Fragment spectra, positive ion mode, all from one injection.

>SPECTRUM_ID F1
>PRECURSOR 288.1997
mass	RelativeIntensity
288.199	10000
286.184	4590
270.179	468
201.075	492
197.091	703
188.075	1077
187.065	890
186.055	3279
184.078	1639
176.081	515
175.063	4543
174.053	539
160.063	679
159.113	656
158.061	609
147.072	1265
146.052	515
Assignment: Tentative composition C18H26NO2+. A better scan would help confirm this. Eluted at 407 s.

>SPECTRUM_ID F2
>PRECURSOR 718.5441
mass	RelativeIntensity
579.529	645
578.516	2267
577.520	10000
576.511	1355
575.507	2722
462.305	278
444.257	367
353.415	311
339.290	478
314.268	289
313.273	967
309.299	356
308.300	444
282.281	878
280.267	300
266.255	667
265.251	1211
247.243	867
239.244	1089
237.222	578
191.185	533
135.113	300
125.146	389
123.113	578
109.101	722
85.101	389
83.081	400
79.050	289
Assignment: Probably PE 34:1, C39H76NO8P, as [M+H]+. Eluted at 409 s.
Assigned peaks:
578.516 C36H68NO4+
577.520 C37H69O4+
575.507 C37H67O4+
339.290 C21H39O3+
313.273 C19H37O3+
282.281 C18H36NO+
265.251 C18H33O+
247.243 C18H31+
237.222 C16H29O+
109.101 C8H13+

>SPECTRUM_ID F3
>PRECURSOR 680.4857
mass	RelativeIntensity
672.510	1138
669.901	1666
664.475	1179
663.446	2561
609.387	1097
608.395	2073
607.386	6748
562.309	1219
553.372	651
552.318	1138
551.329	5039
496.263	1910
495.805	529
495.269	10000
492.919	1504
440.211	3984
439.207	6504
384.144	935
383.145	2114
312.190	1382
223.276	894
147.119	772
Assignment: Likely Tris(2,4-di-tert-butylphenyl)phosphate, CC(C)(C)c1ccc(OP(=O)(Oc2ccc(C(C)(C)C)cc2C(C)(C)C)Oc2ccc(C(C)(C)C)cc2C(C)(C)C)c(C(C)(C)C)c1 (C42H63O4P, [M+NH4]+). Likely class: Organic phosphoric acids and derivatives. Eluted at 410 s.
Possible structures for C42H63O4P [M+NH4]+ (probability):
Tris(2,4-di-tert-butylphenyl)phosphate, CC(C)(C)c1ccc(OP(=O)(Oc2ccc(C(C)(C)C)cc2C(C)(C)C)Oc2ccc(C(C)(C)C)cc2C(C)(C)C)c(C(C)(C)C)c1 0.82
something else 0.18
Assigned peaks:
663.446 C42H64O4P+ (loss of NH3)
607.386 C38H56O4P+ (loss of C4H11N)
552.318 C33H47NO4P+
551.329 C34H48O4P+
496.263 C29H39NO4P+
495.269 C30H40O4P+
439.207 C26H32O4P+

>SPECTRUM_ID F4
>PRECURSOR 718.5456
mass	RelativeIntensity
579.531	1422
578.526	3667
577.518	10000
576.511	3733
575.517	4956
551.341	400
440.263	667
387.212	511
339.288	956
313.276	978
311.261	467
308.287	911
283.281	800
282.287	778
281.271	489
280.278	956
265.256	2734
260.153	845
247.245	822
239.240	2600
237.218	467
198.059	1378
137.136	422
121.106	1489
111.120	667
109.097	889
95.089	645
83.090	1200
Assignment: Tentative composition C39H77NO8P+. Likely class: Glycerophospholipids. A better scan would help confirm this. Eluted at 411 s.
Assigned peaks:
578.526 C33H73NO4P+
577.518 C37H69O4+
576.511 C33H71NO4P+
575.517 C34H72O4P+
339.288 C21H39O3+
247.245 C18H31+

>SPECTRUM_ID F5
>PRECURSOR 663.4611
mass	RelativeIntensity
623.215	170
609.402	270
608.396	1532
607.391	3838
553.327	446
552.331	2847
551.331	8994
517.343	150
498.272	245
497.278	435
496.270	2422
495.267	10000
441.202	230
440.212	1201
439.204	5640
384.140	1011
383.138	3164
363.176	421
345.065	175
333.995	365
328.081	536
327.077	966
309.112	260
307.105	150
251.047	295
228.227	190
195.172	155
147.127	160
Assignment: Likely Tris(2,4-di-tert-butylphenyl)phosphate, CC(C)(C)c1ccc(OP(=O)(Oc2ccc(C(C)(C)C)cc2C(C)(C)C)Oc2ccc(C(C)(C)C)cc2C(C)(C)C)c(C(C)(C)C)c1 (C42H63O4P, [M+H]+). Likely class: Organic phosphoric acids and derivatives. Eluted at 413 s.
Possible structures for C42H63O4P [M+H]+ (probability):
Tris(2,4-di-tert-butylphenyl)phosphate, CC(C)(C)c1ccc(OP(=O)(Oc2ccc(C(C)(C)C)cc2C(C)(C)C)Oc2ccc(C(C)(C)C)cc2C(C)(C)C)c(C(C)(C)C)c1 0.84
something else 0.16
Assigned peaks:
607.391 C38H56O4P+ (loss of C4H8)
551.331 C34H48O4P+
497.278 C30H42O4P+
495.267 C30H40O4P+
439.204 C26H32O4P+
383.138 C22H24O4P+
363.176 C27H23O+

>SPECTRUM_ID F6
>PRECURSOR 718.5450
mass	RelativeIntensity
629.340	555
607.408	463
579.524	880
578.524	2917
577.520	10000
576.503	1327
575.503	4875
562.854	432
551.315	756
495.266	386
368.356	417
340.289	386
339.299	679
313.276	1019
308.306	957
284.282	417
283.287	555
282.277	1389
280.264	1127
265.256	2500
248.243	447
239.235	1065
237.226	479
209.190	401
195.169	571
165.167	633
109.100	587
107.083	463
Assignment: Probably PE 34:1, C39H76NO8P, as [M+H]+. Eluted at 413 s.
Assigned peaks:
577.520 C37H69O4+
575.503 C37H67O4+
313.276 C19H37O3+
282.277 C18H36NO+
280.264 C18H34NO+
239.235 C16H31O+
209.190 C14H25O+
109.100 C8H13+

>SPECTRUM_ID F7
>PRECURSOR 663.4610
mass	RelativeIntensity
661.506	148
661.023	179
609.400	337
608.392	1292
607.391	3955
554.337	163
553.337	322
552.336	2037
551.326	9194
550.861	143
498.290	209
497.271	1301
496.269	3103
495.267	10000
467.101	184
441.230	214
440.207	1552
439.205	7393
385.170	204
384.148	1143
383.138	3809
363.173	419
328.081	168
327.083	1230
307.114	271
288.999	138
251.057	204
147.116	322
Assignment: Likely Tris(2,4-di-tert-butylphenyl)phosphate, CC(C)(C)c1ccc(OP(=O)(Oc2ccc(C(C)(C)C)cc2C(C)(C)C)Oc2ccc(C(C)(C)C)cc2C(C)(C)C)c(C(C)(C)C)c1 (C42H63O4P, [M+H]+). Likely class: Organic phosphoric acids and derivatives. Eluted at 415 s.
Possible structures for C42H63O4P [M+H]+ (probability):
Tris(2,4-di-tert-butylphenyl)phosphate, CC(C)(C)c1ccc(OP(=O)(Oc2ccc(C(C)(C)C)cc2C(C)(C)C)Oc2ccc(C(C)(C)C)cc2C(C)(C)C)c(C(C)(C)C)c1 0.83
something else 0.17
Assigned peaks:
607.391 C38H56O4P+ (loss of C4H8)
551.326 C34H48O4P+
495.267 C30H40O4P+
439.205 C26H32O4P+
383.138 C22H24O4P+

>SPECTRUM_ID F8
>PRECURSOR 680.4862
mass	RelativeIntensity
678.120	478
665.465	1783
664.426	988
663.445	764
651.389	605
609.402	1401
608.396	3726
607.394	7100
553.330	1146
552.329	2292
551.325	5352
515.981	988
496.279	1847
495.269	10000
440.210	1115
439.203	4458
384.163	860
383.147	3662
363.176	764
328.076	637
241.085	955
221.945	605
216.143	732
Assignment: Tentative composition C42H67NO4P+. Likely class: Organic phosphoric acids and derivatives. Eluted at 416 s.
Assigned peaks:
607.394 C38H56O4P+ (loss of C4H11N)
551.325 C34H48O4P+
495.269 C30H40O4P+
439.203 C26H32O4P+

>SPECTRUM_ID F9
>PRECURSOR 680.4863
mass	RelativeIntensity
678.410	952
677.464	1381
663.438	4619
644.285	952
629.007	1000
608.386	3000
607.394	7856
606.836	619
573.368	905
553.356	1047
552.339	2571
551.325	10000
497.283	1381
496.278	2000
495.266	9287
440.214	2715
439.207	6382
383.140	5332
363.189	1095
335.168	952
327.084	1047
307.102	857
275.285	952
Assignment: Tentative composition C42H67NO4P+. A better scan would help confirm this. Eluted at 418 s.
Assigned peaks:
608.386 C37H55NO4P+ (loss of C5H12)
607.394 C38H56O4P+ (loss of C4H11N)
551.325 C34H48O4P+
497.283 C30H42O4P+
495.266 C30H40O4P+
439.207 C26H32O4P+
383.140 C22H24O4P+

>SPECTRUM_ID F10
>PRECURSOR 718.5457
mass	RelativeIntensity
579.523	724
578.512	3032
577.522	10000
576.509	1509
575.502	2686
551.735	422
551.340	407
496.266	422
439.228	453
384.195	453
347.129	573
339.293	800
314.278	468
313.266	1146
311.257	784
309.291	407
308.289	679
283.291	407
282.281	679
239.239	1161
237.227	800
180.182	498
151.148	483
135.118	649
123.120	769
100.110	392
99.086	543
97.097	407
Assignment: Probably PE 34:1, C39H76NO8P, as [M+H]+. Eluted at 419 s.
Assigned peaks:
577.522 C37H69O4+
576.509 C33H71NO4P+
311.257 C19H35O3+
282.281 C18H36NO+
239.239 C16H31O+
151.148 C11H19+
135.118 C10H15+

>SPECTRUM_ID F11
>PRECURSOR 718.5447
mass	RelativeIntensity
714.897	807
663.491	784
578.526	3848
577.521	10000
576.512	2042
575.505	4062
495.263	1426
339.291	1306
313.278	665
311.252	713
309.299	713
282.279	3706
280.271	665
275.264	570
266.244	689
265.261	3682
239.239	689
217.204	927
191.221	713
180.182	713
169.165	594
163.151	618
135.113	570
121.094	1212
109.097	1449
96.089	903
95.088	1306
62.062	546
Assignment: Ion C39H77NO8P+, likely [M+H]+ of C39H76NO8P; structure open. A better scan would help confirm this. Eluted at 421 s.
Assigned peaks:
663.491 C36H72O8P+ (loss of C3H5N)
577.521 C37H69O4+
576.512 C33H71NO4P+
575.505 C37H67O4+
339.291 C21H39O3+
282.279 C18H36NO+
239.239 C16H31O+

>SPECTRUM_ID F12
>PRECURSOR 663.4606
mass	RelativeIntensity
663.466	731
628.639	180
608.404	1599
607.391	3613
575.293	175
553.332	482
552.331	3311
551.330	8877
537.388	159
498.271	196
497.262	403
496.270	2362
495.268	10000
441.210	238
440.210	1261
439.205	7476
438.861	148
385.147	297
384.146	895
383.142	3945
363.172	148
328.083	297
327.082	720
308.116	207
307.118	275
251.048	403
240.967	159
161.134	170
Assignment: Tentative composition C42H64O4P+. A better scan would help confirm this. Eluted at 423 s.
Possible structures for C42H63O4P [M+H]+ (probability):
Tris(2,4-di-tert-butylphenyl)phosphate, CC(C)(C)c1ccc(OP(=O)(Oc2ccc(C(C)(C)C)cc2C(C)(C)C)Oc2ccc(C(C)(C)C)cc2C(C)(C)C)c(C(C)(C)C)c1 0.20
tris(2,5-ditert-butylphenyl) phosphate, CC(C)(C)c1ccc(C(C)(C)C)c(OP(=O)(Oc2cc(C(C)(C)C)ccc2C(C)(C)C)Oc2cc(C(C)(C)C)ccc2C(C)(C)C)c1 0.04
tris(2,3-ditert-butylphenyl) phosphate, CC(C)(C)c1cccc(OP(=O)(Oc2cccc(C(C)(C)C)c2C(C)(C)C)Oc2cccc(C(C)(C)C)c2C(C)(C)C)c1C(C)(C)C 0.03
something else 0.73
Assigned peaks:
607.391 C38H56O4P+ (loss of C4H8)
551.330 C34H48O4P+
495.268 C30H40O4P+
439.205 C26H32O4P+
383.142 C22H24O4P+

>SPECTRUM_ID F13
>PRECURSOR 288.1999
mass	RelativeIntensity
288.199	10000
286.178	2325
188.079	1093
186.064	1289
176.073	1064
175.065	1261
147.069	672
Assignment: Tentative composition C18H26NO2+. A better scan would help confirm this. Eluted at 424 s.

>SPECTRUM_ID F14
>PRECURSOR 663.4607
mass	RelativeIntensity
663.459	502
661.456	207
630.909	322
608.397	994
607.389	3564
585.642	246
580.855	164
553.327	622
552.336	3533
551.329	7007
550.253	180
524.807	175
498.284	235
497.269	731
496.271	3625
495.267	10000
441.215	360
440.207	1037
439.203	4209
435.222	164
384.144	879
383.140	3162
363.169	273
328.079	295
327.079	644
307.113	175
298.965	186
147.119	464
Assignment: Likely Tris(2,4-di-tert-butylphenyl)phosphate, CC(C)(C)c1ccc(OP(=O)(Oc2ccc(C(C)(C)C)cc2C(C)(C)C)Oc2ccc(C(C)(C)C)cc2C(C)(C)C)c(C(C)(C)C)c1 (C42H63O4P, [M+H]+). Likely class: Organic phosphoric acids and derivatives. Eluted at 425 s.
Possible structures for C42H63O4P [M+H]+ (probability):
Tris(2,4-di-tert-butylphenyl)phosphate, CC(C)(C)c1ccc(OP(=O)(Oc2ccc(C(C)(C)C)cc2C(C)(C)C)Oc2ccc(C(C)(C)C)cc2C(C)(C)C)c(C(C)(C)C)c1 0.83
something else 0.17
Assigned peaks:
607.389 C38H56O4P+ (loss of C4H8)
551.329 C34H48O4P+
495.267 C30H40O4P+
439.203 C26H32O4P+
383.140 C22H24O4P+

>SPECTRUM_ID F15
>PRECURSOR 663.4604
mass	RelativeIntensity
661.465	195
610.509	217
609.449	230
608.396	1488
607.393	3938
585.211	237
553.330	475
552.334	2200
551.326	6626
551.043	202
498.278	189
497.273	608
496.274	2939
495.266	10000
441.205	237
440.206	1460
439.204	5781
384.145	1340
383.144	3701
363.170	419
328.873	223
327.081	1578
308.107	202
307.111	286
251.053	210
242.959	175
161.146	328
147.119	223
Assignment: Likely Tris(2,4-di-tert-butylphenyl)phosphate, CC(C)(C)c1ccc(OP(=O)(Oc2ccc(C(C)(C)C)cc2C(C)(C)C)Oc2ccc(C(C)(C)C)cc2C(C)(C)C)c(C(C)(C)C)c1 (C42H63O4P, [M+H]+). Likely class: Organic phosphoric acids and derivatives. Eluted at 427 s.
Possible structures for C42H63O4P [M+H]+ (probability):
Tris(2,4-di-tert-butylphenyl)phosphate, CC(C)(C)c1ccc(OP(=O)(Oc2ccc(C(C)(C)C)cc2C(C)(C)C)Oc2ccc(C(C)(C)C)cc2C(C)(C)C)c(C(C)(C)C)c1 0.83
something else 0.17
Assigned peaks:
607.393 C38H56O4P+ (loss of C4H8)
551.326 C34H48O4P+
495.266 C30H40O4P+
439.204 C26H32O4P+
383.144 C22H24O4P+

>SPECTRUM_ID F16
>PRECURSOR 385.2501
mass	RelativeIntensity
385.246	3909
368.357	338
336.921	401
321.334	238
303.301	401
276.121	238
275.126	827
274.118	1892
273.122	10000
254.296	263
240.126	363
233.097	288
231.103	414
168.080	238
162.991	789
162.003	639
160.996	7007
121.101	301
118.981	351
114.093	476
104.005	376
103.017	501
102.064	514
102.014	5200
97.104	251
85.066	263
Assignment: Tentative composition C19H37N4S2+. Eluted at 429 s.
Possible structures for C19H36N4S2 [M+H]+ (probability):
6-(dioctylamino)-1H-1,3,5-triazine-2,4-dithione, CCCCCCCCN(CCCCCCCC)c1nc(=S)[nH]c(=S)[nH]1 0.10
6-[bis(2-ethylhexyl)amino]-1H-1,3,5-triazine-2,4-dithione, CCCCC(CC)CN(CC(CC)CCCC)c1nc(=S)[nH]c(=S)[nH]1 0.06
something else 0.84
Assigned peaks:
385.246 C19H37N4S2+ (precursor)
273.122 C11H21N4S2+

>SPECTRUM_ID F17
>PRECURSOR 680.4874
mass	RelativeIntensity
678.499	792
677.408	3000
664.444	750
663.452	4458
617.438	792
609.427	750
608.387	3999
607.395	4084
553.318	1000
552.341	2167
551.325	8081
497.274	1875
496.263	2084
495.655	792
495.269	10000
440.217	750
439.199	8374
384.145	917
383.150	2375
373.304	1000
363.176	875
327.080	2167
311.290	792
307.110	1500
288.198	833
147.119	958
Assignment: Tentative composition C42H67NO4P+. Eluted at 430 s.
Assigned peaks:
664.444 C41H63NO4P+ (loss of CH4)
663.452 C42H64O4P+ (loss of NH3)
608.387 C37H55NO4P+ (loss of C5H12)
607.395 C38H56O4P+ (loss of C4H11N)
551.325 C34H48O4P+
496.263 C29H39NO4P+
495.269 C30H40O4P+
439.199 C26H32O4P+

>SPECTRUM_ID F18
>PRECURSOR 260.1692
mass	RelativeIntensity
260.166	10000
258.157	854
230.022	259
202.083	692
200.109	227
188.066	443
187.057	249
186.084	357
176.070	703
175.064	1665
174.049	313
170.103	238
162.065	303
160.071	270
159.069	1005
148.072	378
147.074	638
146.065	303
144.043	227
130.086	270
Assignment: Probably not a sample metabolite as such: calcium adduct ion, CaC15H26N+. A better scan would help confirm this. Eluted at 434 s.

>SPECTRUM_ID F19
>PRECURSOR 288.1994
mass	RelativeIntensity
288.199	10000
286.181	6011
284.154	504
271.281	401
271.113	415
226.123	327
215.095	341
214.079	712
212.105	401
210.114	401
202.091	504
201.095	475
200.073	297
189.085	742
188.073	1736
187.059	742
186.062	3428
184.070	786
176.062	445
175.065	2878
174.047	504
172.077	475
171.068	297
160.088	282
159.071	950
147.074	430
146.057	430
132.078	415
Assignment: The ion is C18H26NO2+. A better scan would help confirm this. Eluted at 434 s.

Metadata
Source: Pseudomonas aeruginosa
MS platform: microTOF LC
Extract: ethyl acetate/methanol
Strain: PA14
Genotype: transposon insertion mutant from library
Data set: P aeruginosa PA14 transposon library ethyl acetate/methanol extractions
Tags: proteomics
Accession: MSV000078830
